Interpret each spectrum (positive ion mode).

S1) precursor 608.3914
strong (>30%): 184.0733 [C5H15NO4P+] 86.0969 [C5H12N+]
medium (5-30%): 124.9999 [C2H6O4P+] 81.0704 [C6H9+] 67.0549 [C5H7+] 95.0859 [C7H11+] 57.0706 [C4H9+] 79.0547 [C6H7+] 93.0703 [C7H9+] 279.2681 [C19H35O+] 55.0550 [C4H7+] 69.0705 [C5H9+] 71.0861 [C5H11+] 91.0545 [C7H7+] 69.0341 [C4H5O+] 60.0815 [C3H10N+] 606.5515 608.3916 [C30H59NO9P+ (precursor)] 83.0860 [C6H11+] 97.0651 [C6H9O+]
weak (<5%): 109.1014 [C8H13+] 185.0762
Interpretation: C30H59NO9P+; most likely C30H58NO9P as [M+H]+. No structure assigned. Class: Glycerophospholipids. Confidence 0.76. tR 3.7 min.

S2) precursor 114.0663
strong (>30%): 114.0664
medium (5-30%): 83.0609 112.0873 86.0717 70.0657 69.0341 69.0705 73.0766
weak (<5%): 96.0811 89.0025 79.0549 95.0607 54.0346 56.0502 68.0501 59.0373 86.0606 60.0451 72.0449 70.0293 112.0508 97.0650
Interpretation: C4H8N3O+; most likely C4H7N3O as [M+H]+. No structure assigned. tR 3.5 min.

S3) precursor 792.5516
strong (>30%): 184.0733 [C5H15NO4P+] 651.5334 86.0969 [C5H12N+]
medium (5-30%): 124.9999 [C2H6O4P+] 91.0546 [C7H7+] 67.0549 [C5H7+] 81.0704 [C6H9+] 652.5368 57.0706 [C4H9+] 79.0548 [C6H7+] 95.0859 [C7H11+] 185.0769 93.0703 [C7H9+] 71.0861 [C5H11+] 105.0702 [C8H9+] 653.5469 60.0815 [C3H10N+] 131.0856 [C10H11+] 69.0705 [C5H9+] 117.0702 [C9H9+]
weak (<5%): 83.0861 [C6H11+] 85.1017 [C6H13+]
Interpretation: Best ion formula, uncertain: C45H79NO8P+. Class: Glycerophospholipids. Confidence 0.85. tR 3.5 min.

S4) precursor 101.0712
strong (>30%): 59.0611 [C2H7N2+ (C2H2O lost)]
medium (5-30%): 99.0557 56.0502 [C3H6N+ (CH3NO lost)] 87.0683 60.0451 [C2H6NO+ (C2H3N lost)] 101.0713 [C4H9N2O+ (precursor)] 58.0295 [C2H4NO+ (C2H5N lost)] 57.0455 [C2H5N2+ (C2H4O lost)] 58.0659 [C3H8N+ (HNCO lost)]
weak (<5%): 82.0657 72.0450 85.0289 55.0550 83.0245 83.0860 60.0644 99.0921 74.0970
Interpretation: C4H9N2O+; most likely C4H8N2O as [M+H]+. No structure assigned. Confidence 0.82. tR 3.7 min.

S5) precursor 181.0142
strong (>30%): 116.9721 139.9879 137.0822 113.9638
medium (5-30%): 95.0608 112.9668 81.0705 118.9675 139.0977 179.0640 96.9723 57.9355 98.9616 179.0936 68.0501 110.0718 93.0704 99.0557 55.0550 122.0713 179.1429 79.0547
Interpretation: Reads as inorganic or metal-containing ion. A better scan would help confirm this. Confidence 0.78. tR 3.4 min.

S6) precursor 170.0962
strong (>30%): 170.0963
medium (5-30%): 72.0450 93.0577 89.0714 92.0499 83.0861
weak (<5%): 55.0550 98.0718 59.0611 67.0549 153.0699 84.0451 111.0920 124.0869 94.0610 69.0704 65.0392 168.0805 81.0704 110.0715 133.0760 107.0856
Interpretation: Ion formula C12H12N+; adduct and structure open. tR 3.5 min.

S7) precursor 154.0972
strong (>30%): 112.0872 [C5H10N3+ (C2H2O lost)] 110.0715 [C5H8N3+ (C2H4O lost)] 89.0024 112.0181 111.0918 [C6H11N2+ (HNCO lost)]
medium (5-30%): 136.0869 [C7H10N3+ (H2O lost)] 70.0657 [C4H8N+ (C3H4N2O lost)] 95.0608 [C5H7N2+ (C2H5NO lost)] 111.0204 88.0047 154.0973 [C7H12N3O+ (precursor)] 72.0814 [C4H10N+ (C3H2N2O lost)] 83.0496 [C5H7O+ (C2H5N3 lost)] 85.0765 [C4H9N2+ (C3H3NO lost)] 114.1028 111.0804 71.0610 [C3H7N2+ (C4H5NO lost)] 109.0763 [C6H9N2+ (CH3NO lost)] 83.0607 [C4H7N2+ (C3H5NO lost)] 68.0501 [C4H6N+ (C3H6N2O lost)] 117.9596 69.0453 [C3H5N2+ (C4H7NO lost)]
Interpretation: [M+H]+ of C7H11N3O; best candidate, uncertain: N-Acetylhistamine, CC(=O)NCCc1c[nH]cn1. Confidence 0.57. tR 3.7 min.
Structure candidates for C7H11N3O [M+H]+, most likely first: N-Acetylhistamine, CC(=O)NCCc1c[nH]cn1 (0.57); something else (0.43)

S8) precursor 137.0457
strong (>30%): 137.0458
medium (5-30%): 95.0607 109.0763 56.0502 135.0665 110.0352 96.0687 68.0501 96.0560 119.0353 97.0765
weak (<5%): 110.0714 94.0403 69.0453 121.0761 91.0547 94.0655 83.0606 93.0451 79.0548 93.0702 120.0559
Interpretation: C5H5N4O+; most likely C5H4N4O as [M+H]+. No structure assigned. tR 3.5 min.

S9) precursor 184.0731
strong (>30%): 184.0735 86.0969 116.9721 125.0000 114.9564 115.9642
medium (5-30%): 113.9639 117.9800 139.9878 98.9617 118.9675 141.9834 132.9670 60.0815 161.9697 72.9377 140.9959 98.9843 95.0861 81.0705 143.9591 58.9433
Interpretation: Ion formula C5H15NO4P+; adduct and structure open. Possibly formed in the source. Some main peaks are unassigned, so the spectrum may be mixed. tR 3.5 min.

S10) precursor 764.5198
strong (>30%): 184.0733 [C5H15NO4P+]
medium (5-30%): 86.0969 [C5H12N+] 623.5022 124.9999 [C2H6O4P+] 185.0768 91.0546 [C7H7+] 67.0549 [C5H7+] 624.5059 81.0704 [C6H9+] 95.0859 [C7H11+] 57.0706 [C4H9+] 79.0547 [C6H7+] 625.5151 93.0703 [C7H9+] 186.0779 105.0702 [C8H9+] 71.0861 [C5H11+] 60.0814 [C3H10N+] 87.1001
weak (<5%): 131.0856 [C10H11+] 117.0701 [C9H9+] 85.1017
Interpretation: Best ion formula, uncertain: C43H75NO8P+. Class: Glycerophospholipids. Confidence 0.76. tR 3.7 min.

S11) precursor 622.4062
strong (>30%): 184.0733 [C5H15NO4P+] 86.0969 [C5H12N+]
medium (5-30%): 124.9999 [C2H6O4P+] 67.0548 [C5H7+] 57.0706 [C4H9+] 91.0546 [C7H7+] 81.0704 [C6H9+] 95.0859 [C7H11+] 79.0548 [C6H7+] 71.0861 [C5H11+] 93.0702 [C7H9+] 60.0815 [C3H10N+] 105.0701 [C8H9+] 185.0767 69.0705 [C5H9+] 131.0856 [C10H11+]
weak (<5%): 55.0549 [C4H7+] 117.0700 [C9H9+] 622.4050 [C31H61NO9P+ (precursor)] 119.0857 [C9H11+] 71.0735 85.1017
Interpretation: Probably PC 23:1;O, C31H60NO9P, as [M+H]+. Confidence 0.79. tR 3.5 min.

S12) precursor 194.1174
strong (>30%): 194.1176 [C11H16NO2+ (precursor)] 135.0441 [C8H7O2+ (C3H9N lost)] 58.0658 [C3H8N+]
medium (5-30%): 136.0869 151.0977 110.0716 107.0494 [C7H7O+ (C4H9NO lost)] 192.1244 112.0872 89.0602 124.0870 111.0918 136.0477 95.0609 149.0822 109.0764 81.0705 [C6H9+] 81.0453 150.1021 56.0503 [C3H6N+] 83.0608 93.0703 [C7H9+]
Interpretation: C11H16NO2+; most likely C11H15NO2 as [M+H]+. No structure assigned. Confidence 0.78. tR 3.7 min.

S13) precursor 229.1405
strong (>30%): 229.1407 [C10H22NaO4+ (precursor)] 95.0858 [C7H11+]
medium (5-30%): 67.0549 [C5H7+] 148.0867 81.0704 [C6H9+] 109.1015 [C8H13+] 175.1480 55.0549 [C4H7+] 124.0868 83.0860 [C6H11+] 69.0704 [C5H9+] 97.1015 [C7H13+] 57.0707 [C4H9+] 107.0604 58.0658
weak (<5%): 93.0701 [C7H9+] 189.1128 116.9517 119.0857 [C9H11+] 193.1587 133.1012 [C10H13+ (H9NaO4 lost)] 105.0701 [C8H9+]
Interpretation: C10H22NaO4+; most likely C10H22O4 as [M+Na]+. No structure assigned. Class: Organooxygen compounds. This ion alone may not settle the call. Confidence 0.83. tR 3.5 min.

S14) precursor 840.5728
strong (>30%): 184.0733 86.0969 [C5H12N+]
medium (5-30%): 124.9999 185.0768 60.0815 [C3H10N+]
weak (<5%): 98.9845 71.0736 186.0778 87.1001 655.5642 67.0549 81.0704 104.1074 91.0546
Interpretation: Best ion formula, uncertain: C44H84NNaO10P+. This ion alone may not settle the call. Confidence 0.67. tR 3.8 min.

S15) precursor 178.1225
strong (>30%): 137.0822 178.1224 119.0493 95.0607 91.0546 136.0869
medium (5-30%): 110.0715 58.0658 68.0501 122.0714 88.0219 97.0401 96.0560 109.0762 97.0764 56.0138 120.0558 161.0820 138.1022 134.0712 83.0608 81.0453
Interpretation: Ion formula C11H16NO+; adduct and structure open. tR 3.6 min.

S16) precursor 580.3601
strong (>30%): 184.0733 [C5H15NO4P+] 86.0969 [C5H12N+]
medium (5-30%): 124.9999 [C2H6O4P+] 580.3602 [C28H55NO9P+ (precursor)] 578.5217 57.0706 [C4H9+] 60.0814 [C3H10N+] 95.0859 [C7H11+] 81.0704 [C6H9+] 71.0861 [C5H11+] 67.0549 [C5H7+] 439.3434 [C26H47O5+]
weak (<5%): 185.0770 69.0705 [C5H9+] 55.0550 98.9844 71.0735 83.0860 104.1074 71.0498 85.1016 109.1014
Interpretation: Best ion formula, uncertain: C28H55NO9P+. Class: Glycerophospholipids. Confidence 0.81. tR 3.5 min.

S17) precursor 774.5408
strong (>30%): 184.0733 [C5H15NO4P+]
medium (5-30%): 86.0969 [C5H12N+] 385.2731 124.9999 [C2H6O4P+] 67.0549 [C5H7+] 91.0546 [C7H7+] 79.0547 [C6H7+] 81.0704 [C6H9+] 93.0703 [C7H9+] 95.0859 [C7H11+] 60.0814 [C3H10N+] 185.0769 105.0702 [C8H9+]
weak (<5%): 390.2762 [C20H41NO4P+] 386.2767 98.9844 55.0550 119.0857 71.0735 107.0858 69.0705 131.0856
Interpretation: Best ion formula, uncertain: C45H77NO7P+. Class: Glycerophospholipids. A better scan would help confirm this. Confidence 0.87. tR 3.6 min.

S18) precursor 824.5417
strong (>30%): 184.0732 [C5H15NO4P+] 86.0969 [C5H12N+]
medium (5-30%): 124.9999 [C2H6O4P+] 60.0815 [C3H10N+] 185.0768
weak (<5%): 98.9845 [H4O4P+] 91.0546 81.0704 71.0735 67.0548 104.1073 95.0859 341.3040 79.0548 71.0861 93.0704 87.1001
Interpretation: Best ion formula, uncertain: C45H79NO10P+. tR 3.4 min.

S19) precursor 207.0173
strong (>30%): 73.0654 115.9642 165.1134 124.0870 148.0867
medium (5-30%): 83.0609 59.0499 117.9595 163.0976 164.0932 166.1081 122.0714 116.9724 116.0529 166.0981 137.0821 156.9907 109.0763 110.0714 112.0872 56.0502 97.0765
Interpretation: By mass alone: 83.0609 C4H7N2+, 59.0499 C3H7O+, 56.0502 C3H6N+. tR 3.7 min.

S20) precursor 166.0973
strong (>30%): 124.0870 [C6H10N3+ (C2H2O lost)] 83.0608 [C4H7N2+ (C4H5NO lost)] 125.0823 166.0973 [C8H12N3O+ (precursor)] 120.0809
medium (5-30%): 148.0866 [C8H10N3+ (H2O lost)] 107.0606 [C6H7N2+ (C2H5NO lost)] 122.0712 [C6H8N3+ (C2H4O lost)] 59.0610 [C2H7N2+] 142.9668 109.0761 [C6H9N2+ (C2H3NO lost)] 56.0502 [C3H6N+] 124.0510 [C5H6N3O+ (C3H6 lost)] 79.0547 [C6H7+ (C2H5N3O lost)] 125.0714 [C6H9N2O+ (C2H3N lost)] 84.0448 [C4H6NO+ (C4H6N2 lost)] 123.0914 [C7H11N2+ (HNCO lost)] 81.0704 [C6H9+ (C2H3N3O lost)] 82.0655 [C5H8N+ (C3H4N2O lost)] 97.0763 [C5H9N2+ (C3H3NO lost)] 123.0811 66.0344 [C4H4N+]
Interpretation: C8H12N3O+; most likely C8H11N3O as [M+H]+. No structure assigned. Confidence 0.83. tR 3.4 min.
Structure candidates for C8H11N3O [M+H]+, most likely first: N-(2,5-dimethylpyrimidin-4-yl)acetamide, CC(=O)Nc1nc(C)ncc1C (in silico) (0.09); CC(=O)Nc1cnc(C)nc1C (in silico) (0.04); CC(=O)Nc1nc(C)cnc1C (in silico) (0.04); something else (0.83)

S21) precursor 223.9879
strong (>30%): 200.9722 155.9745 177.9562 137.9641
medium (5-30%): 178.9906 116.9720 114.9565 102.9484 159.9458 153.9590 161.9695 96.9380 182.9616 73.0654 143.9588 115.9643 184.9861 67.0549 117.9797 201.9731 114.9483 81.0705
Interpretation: Reads as inorganic or metal-containing ion. Confidence 0.65. tR 3.7 min.

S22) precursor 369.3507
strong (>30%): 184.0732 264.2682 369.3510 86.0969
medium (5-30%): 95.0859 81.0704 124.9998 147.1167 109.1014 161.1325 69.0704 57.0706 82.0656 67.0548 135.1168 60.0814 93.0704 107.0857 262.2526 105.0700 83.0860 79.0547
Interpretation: By mass alone: 161.1325 C12H17+, 147.1167 C11H15+, 135.1168 C10H15+, 109.1014 C8H13+, 107.0857 C8H11+, 105.0700 C8H9+, 95.0859 C7H11+, 93.0704 C7H9+, 86.0969 C5H12N+, 83.0860 C6H11+, 82.0656 C5H8N+, 81.0704 C6H9+, 79.0547 C6H7+, 69.0704 C5H9+, 67.0548 C5H7+, 60.0814 C3H10N+, 57.0706 C4H9+. tR 3.6 min.

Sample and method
Instrument: Q Exactive
Study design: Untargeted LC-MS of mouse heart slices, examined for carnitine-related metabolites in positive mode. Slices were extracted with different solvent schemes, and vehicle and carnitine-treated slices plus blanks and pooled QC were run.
Run details: method: C8 column, positive mode, Q Exactive; run type: blank
Study: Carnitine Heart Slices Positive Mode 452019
